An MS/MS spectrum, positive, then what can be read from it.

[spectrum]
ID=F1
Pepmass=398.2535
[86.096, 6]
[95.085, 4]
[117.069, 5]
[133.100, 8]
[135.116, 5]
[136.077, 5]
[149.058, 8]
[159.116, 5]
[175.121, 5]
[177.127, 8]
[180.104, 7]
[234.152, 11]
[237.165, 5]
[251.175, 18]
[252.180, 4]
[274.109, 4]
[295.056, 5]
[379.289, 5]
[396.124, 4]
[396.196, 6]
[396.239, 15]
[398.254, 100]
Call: Low-mass fragments fit 135.116 C10H15+, 117.069 C9H9+, 86.096 C5H12N+. Retention time: 206 s.

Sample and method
Species: Mus musculus
Acquired on: Bruker impact HD (Q-TOF)
Time: embryonic day 17.5
Material: cecum
Study: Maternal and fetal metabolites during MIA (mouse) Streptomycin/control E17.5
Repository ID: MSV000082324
